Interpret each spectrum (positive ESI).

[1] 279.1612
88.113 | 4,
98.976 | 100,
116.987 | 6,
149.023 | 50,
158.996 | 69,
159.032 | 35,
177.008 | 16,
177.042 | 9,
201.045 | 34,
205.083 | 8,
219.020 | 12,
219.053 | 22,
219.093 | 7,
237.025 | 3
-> Probably not a sample metabolite as such: calcium adduct ion, CaC10H27N2O4+. Estimated probability 0.73. Retention time: 5.2 min.

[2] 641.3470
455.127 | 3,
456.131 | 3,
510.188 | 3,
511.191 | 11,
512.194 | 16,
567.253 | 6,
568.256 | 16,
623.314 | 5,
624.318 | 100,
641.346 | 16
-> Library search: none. Formula candidates: C26H54N2NaO14+ (score 0.08, explains 86%). Retention time: 4.8 min.

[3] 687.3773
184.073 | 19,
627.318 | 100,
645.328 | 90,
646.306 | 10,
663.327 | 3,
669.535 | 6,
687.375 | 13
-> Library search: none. Formula candidates: C35H59O11S+ (score 0.39, explains 75%). Retention time: 4.9 min.

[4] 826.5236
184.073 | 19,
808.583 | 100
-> Tentative composition C44H77NO11P+. Some main peaks are unassigned, so the spectrum may be mixed. Retention time: 5.6 min.

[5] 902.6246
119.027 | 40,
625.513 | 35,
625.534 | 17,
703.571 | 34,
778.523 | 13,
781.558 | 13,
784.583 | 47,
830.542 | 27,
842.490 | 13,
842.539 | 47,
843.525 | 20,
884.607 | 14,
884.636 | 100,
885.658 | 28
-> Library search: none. Formula: undetermined. Retention time: 5.8 min.

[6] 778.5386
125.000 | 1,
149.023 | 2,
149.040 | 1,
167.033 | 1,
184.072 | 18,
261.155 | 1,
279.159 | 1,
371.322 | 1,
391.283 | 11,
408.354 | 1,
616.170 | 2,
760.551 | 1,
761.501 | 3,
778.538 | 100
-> The ion is C44H77NO8P+. Retention time: 5.2 min.

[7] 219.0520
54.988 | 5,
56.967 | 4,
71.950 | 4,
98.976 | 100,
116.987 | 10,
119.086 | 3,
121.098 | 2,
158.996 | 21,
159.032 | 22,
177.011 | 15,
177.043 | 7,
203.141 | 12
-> Likely metal adduct ion. Estimated probability 0.60. Retention time: 5.3 min.

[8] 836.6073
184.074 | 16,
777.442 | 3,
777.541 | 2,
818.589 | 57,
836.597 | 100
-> Tentative composition C48H85NO8P+. The selected precursor is its M+2 isotope peak. Retention time: 5.2 min.

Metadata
Source: Rattus norvegicus
Study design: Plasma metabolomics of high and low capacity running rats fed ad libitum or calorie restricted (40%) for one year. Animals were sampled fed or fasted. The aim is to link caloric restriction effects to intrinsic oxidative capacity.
Sample metadata: genotype: high capacity runner; time: 52 weeks of diet; feeding state: Fed; treatment: ad libitum feeding; material: plasma; method: reversed phase LC-QTOF
Project: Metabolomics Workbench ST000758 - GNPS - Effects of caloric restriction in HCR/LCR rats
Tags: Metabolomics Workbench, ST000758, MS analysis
